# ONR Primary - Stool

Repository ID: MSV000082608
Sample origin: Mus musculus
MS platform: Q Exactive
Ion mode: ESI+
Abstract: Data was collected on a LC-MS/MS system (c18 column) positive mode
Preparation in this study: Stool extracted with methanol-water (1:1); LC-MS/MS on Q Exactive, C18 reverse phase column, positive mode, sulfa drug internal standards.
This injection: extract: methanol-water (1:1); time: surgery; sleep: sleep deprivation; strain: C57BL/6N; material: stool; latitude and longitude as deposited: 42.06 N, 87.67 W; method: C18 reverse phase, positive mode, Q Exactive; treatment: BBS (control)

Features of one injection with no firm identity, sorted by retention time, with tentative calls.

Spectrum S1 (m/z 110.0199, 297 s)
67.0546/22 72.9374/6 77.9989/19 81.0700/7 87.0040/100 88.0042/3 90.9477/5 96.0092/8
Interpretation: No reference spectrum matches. No formula scored well.

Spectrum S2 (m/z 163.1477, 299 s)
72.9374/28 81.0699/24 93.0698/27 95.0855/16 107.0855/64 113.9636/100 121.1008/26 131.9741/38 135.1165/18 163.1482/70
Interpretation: Ion formula C12H19+; adduct and structure open. This scan alone may not settle the call.

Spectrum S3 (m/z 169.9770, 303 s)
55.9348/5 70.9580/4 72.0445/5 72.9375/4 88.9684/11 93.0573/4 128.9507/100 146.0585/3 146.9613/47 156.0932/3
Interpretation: Reads as inorganic or metal-containing ion. Confidence 0.80.

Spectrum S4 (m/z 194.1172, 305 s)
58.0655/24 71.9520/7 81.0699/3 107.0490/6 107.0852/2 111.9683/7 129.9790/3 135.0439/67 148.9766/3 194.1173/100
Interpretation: Tentatively (4-carboxyphenyl)methyl-trimethylazanium, C[N+](C)(C)Cc1ccc(C(=O)O)cc1 or a related isomer (C11H16NO2, [M]+). Confidence 0.52.
Structure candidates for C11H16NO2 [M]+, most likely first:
- (4-carboxyphenyl)methyl-trimethylazanium, C[N+](C)(C)Cc1ccc(C(=O)O)cc1 0.48
- (3-carboxyphenyl)methyl-trimethylazanium, C[N+](C)(C)Cc1cccc(C(=O)O)c1 0.06
- other 0.46
Fragment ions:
- m/z 58.0655 C3H8N+
- m/z 107.0490 C7H7O+
- m/z 135.0439 C8H7O2+
- m/z 194.1173 C11H16NO2+ (precursor)

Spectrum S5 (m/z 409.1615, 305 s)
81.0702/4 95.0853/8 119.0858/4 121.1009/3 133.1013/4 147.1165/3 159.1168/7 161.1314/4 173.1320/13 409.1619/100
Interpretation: Best ion formula, uncertain: C22H26NaO6+. Confidence 0.55.
Fragment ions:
- m/z 81.0702 C6H9+
- m/z 95.0853 C7H11+
- m/z 119.0858 C9H11+
- m/z 121.1009 C9H13+
- m/z 133.1013 C10H13+
- m/z 147.1165 C11H15+
- m/z 159.1168 C12H15+
- m/z 161.1314 C12H17+
- m/z 173.1320 C13H17+
- m/z 409.1619 C22H26NaO6+ (precursor)

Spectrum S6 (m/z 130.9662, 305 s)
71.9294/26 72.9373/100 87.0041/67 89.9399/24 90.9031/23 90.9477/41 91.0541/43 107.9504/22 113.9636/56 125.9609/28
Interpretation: Reads as inorganic or metal-containing ion. Confidence 0.80.

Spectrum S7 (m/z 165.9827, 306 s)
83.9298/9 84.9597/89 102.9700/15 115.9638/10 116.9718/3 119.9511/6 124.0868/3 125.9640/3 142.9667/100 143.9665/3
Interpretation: Reads as inorganic or metal-containing ion. Confidence 0.80.

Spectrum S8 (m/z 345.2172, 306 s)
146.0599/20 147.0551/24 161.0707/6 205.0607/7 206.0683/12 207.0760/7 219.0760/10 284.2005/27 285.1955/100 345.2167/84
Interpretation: Ion C20H29N2O3+, likely [M+H]+ of C20H28N2O3; structure open. Confidence 0.86.
Fragment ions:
- m/z 146.0599 C9H8NO+
- m/z 147.0551 C8H7N2O+
- m/z 161.0707 C9H9N2O+
- m/z 205.0607 C10H9N2O3+
- m/z 206.0683 C10H10N2O3+•
- m/z 207.0760 C10H11N2O3+
- m/z 219.0760 C11H11N2O3+
- m/z 284.2005 C19H26NO+
- m/z 285.1955 C18H25N2O+
- m/z 345.2167 C20H29N2O3+ (precursor)

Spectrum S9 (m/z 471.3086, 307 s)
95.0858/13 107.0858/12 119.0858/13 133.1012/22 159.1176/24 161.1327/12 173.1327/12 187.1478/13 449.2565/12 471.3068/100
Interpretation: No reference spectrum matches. No formula scored well. By mass alone: 173.1327 C13H17+, 161.1327 C12H17+, 133.1012 C10H13+, 119.0858 C9H11+, 107.0858 C8H11+, 95.0858 C7H11+.

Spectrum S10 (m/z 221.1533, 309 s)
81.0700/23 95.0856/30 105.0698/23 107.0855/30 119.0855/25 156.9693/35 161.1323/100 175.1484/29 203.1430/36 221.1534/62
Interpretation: Ion C14H21O2+, likely [M+H]+ of C14H20O2; structure open. Confidence 0.85.
Fragment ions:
- m/z 81.0700 C6H9+
- m/z 95.0856 C7H11+
- m/z 105.0698 C8H9+
- m/z 107.0855 C8H11+
- m/z 119.0855 C9H11+
- m/z 161.1323 C12H17+
- m/z 175.1484 C13H19+
- m/z 203.1430 C14H19O+
- m/z 221.1534 C14H21O2+ (precursor)

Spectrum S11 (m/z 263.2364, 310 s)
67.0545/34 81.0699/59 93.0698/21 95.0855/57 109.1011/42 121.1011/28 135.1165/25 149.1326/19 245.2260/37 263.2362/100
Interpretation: Ion formula C18H31O+; adduct and structure open. Class: Fatty Acyls. Confidence 1.00.
Fragment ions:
- m/z 67.0545 C5H7+
- m/z 81.0699 C6H9+
- m/z 93.0698 C7H9+
- m/z 95.0855 C7H11+
- m/z 109.1011 C8H13+
- m/z 121.1011 C9H13+
- m/z 135.1165 C10H15+
- m/z 149.1326 C11H17+
- m/z 245.2260 C18H29+
- m/z 263.2362 C18H31O+ (precursor)

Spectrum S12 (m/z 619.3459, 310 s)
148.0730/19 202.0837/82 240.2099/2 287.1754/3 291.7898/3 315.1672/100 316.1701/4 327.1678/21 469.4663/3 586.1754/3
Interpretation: [M+Na]+ of C33H48N4O6, probably Stercobilinogen, CCC1C(=O)NC(Cc2[nH]c(Cc3[nH]c(CC4NC(=O)C(C)C4CC)c(C)c3CCC(=O)O)c(CCC(=O)O)c2C)C1C. Confidence 0.77.
Structure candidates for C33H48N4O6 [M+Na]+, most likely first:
- Stercobilinogen, CCC1C(=O)NC(Cc2[nH]c(Cc3[nH]c(CC4NC(=O)C(C)C4CC)c(C)c3CCC(=O)O)c(CCC(=O)O)c2C)C1C 0.77
- other 0.23
Fragment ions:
- m/z 148.0730 C7H11NNaO+
- m/z 202.0837 C10H13NNaO2+
- m/z 327.1678 C17H24N2NaO3+

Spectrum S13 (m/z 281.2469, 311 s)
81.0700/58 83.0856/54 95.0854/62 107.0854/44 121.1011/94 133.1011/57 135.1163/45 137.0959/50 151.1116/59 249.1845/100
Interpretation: Ion formula C18H33O2+; adduct and structure open. Class: Fatty Acyls. Confidence 1.00.
Fragment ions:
- m/z 81.0700 C6H9+
- m/z 83.0856 C6H11+
- m/z 95.0854 C7H11+
- m/z 107.0854 C8H11+
- m/z 121.1011 C9H13+
- m/z 133.1011 C10H13+
- m/z 135.1163 C10H15+
- m/z 137.0959 C9H13O+
- m/z 151.1116 C10H15O+

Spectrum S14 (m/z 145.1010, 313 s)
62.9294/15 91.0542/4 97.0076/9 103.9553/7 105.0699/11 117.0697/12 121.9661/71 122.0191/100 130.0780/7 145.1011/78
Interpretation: Best ion formula, uncertain: C11H13+. May be an in-source fragment. Some main peaks are unassigned, so the spectrum may be mixed.

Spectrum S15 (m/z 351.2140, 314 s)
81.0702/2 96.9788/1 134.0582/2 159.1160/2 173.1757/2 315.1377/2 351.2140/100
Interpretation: Best ion formula, uncertain: C18H32NaO5+. This ion alone may not settle the call.

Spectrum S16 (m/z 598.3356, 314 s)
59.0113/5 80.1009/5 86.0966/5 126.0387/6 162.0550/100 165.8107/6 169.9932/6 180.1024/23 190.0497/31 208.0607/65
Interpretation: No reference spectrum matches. Tentative formulas, best first: C34H48NO8+ (78% of fragment height). By mass alone: 86.0966 C5H12N+.

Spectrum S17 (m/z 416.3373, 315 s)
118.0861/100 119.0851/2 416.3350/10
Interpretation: Ion formula C23H46NO5+; adduct and structure open. This scan alone may not settle the call. Confidence 0.92.
Fragment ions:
- m/z 118.0861 C5H12NO2+
- m/z 416.3350 C23H46NO5+ (precursor)

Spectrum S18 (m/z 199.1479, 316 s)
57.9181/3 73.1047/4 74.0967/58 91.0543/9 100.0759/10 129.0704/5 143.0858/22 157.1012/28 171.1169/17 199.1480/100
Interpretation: Best ion formula, uncertain: C15H19+. Confidence 0.64.
Fragment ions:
- m/z 91.0543 C7H7+
- m/z 129.0704 C10H9+
- m/z 143.0858 C11H11+
- m/z 157.1012 C12H13+
- m/z 171.1169 C13H15+
- m/z 199.1480 C15H19+ (precursor)

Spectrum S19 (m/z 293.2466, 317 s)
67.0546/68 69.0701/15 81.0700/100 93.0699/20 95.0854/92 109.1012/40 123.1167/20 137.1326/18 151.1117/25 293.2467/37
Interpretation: Tentatively the lipid FA 18:3 methyl ester (C19H32O2, [M+H]+). Confidence 0.83.
Fragment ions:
- m/z 67.0546 C5H7+
- m/z 69.0701 C5H9+
- m/z 81.0700 C6H9+
- m/z 93.0699 C7H9+
- m/z 95.0854 C7H11+
- m/z 109.1012 C8H13+
- m/z 123.1167 C9H15+
- m/z 137.1326 C10H17+
- m/z 151.1117 C10H15O+
- m/z 293.2467 C19H33O2+ (precursor)

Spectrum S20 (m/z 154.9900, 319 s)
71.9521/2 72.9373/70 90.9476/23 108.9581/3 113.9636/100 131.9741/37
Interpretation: Reads as inorganic or metal-containing ion. Confidence 0.80.

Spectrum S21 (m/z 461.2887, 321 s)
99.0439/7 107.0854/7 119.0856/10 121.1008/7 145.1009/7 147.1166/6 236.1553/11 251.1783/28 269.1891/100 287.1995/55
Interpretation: Ion C27H41O6+, likely [M+H]+ of C27H40O6; structure open. Class: Steroids and steroid derivatives. Confidence 0.85.
Fragment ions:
- m/z 99.0439 C5H7O2+
- m/z 107.0854 C8H11+
- m/z 119.0856 C9H11+
- m/z 121.1008 C9H13+
- m/z 145.1009 C11H13+
- m/z 147.1166 C11H15+
- m/z 236.1553 C18H20+•
- m/z 251.1783 C19H23+
- m/z 269.1891 C19H25O+
- m/z 287.1995 C19H27O2+

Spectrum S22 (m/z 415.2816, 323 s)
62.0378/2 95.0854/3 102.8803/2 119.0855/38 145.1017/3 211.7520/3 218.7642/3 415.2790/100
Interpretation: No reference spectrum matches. Tentative formulas, best first: C24H40NaO4+ (60% of fragment height). By mass alone: 145.1017 C11H13+, 119.0855 C9H11+, 95.0854 C7H11+.

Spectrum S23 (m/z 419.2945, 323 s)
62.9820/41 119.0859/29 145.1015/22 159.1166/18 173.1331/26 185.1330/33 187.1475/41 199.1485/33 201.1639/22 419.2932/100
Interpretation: Ion formula C29H39O2+; adduct and structure open. Confidence 0.91.
Fragment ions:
- m/z 119.0859 C9H11+
- m/z 145.1015 C11H13+
- m/z 159.1166 C12H15+
- m/z 173.1331 C13H17+
- m/z 185.1330 C14H17+
- m/z 187.1475 C14H19+
- m/z 199.1485 C15H19+
- m/z 201.1639 C15H21+
- m/z 419.2932 C29H39O2+ (precursor)

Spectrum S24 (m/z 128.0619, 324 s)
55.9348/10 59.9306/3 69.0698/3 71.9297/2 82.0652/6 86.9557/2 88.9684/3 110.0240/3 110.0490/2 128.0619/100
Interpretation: Reads as inorganic or metal-containing ion. This scan alone may not settle the call. Confidence 0.78.

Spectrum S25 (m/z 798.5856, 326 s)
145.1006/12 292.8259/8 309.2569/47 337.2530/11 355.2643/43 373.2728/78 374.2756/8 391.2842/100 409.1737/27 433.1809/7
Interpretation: [2M+NH4]+ of C24H38O4; probably 12-Ketolithocholic acid, CC(CCC(=O)O)C1CCC2C3CCC4CC(O)CCC4(C)C3CC(=O)C12C or a near isomer. Class: Steroids and steroid derivatives. This ion alone may not settle the call. Confidence 0.71.
Fragment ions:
- m/z 145.1006 C11H13+
- m/z 309.2569 C23H33+
- m/z 337.2530 C24H33O+
- m/z 355.2643 C24H35O2+
- m/z 373.2728 C24H37O3+
- m/z 391.2842 C24H39O4+
- m/z 409.1737 C20H27NO8+•

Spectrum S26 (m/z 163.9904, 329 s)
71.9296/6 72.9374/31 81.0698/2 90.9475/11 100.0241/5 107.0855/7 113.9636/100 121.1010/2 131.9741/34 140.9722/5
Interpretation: Reads as inorganic or metal-containing ion. Confidence 0.80.

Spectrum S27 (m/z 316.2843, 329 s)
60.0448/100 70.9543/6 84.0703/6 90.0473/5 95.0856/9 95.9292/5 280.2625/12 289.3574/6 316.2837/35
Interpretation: Ion C18H38NO3+, likely [M+H]+ of C18H37NO3; structure open. Confidence 0.86.
Fragment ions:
- m/z 60.0448 C2H6NO+
- m/z 95.0856 C7H11+
- m/z 280.2625 C18H34NO+
- m/z 316.2837 C18H38NO3+ (precursor)

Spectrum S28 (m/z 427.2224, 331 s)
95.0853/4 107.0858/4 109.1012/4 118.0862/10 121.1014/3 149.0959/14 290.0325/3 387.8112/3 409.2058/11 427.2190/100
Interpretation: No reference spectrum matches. No formula scored well. By mass alone: 149.0959 C10H13O+, 121.1014 C9H13+, 118.0862 C5H12NO2+, 109.1012 C8H13+, 107.0858 C8H11+, 95.0853 C7H11+.

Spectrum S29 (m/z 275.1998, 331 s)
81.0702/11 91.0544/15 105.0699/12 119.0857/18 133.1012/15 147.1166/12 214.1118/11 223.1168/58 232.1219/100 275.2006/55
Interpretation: Ion formula C18H27O2+; adduct and structure open.

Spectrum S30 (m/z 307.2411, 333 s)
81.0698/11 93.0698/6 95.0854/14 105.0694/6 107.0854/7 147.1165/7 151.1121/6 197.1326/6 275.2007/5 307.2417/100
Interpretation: Best ion formula, uncertain: C23H31+. Confidence 0.64.
Fragment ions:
- m/z 81.0698 C6H9+
- m/z 93.0698 C7H9+
- m/z 95.0854 C7H11+
- m/z 105.0694 C8H9+
- m/z 107.0854 C8H11+
- m/z 147.1165 C11H15+
- m/z 197.1326 C15H17+
- m/z 307.2417 C23H31+ (precursor)
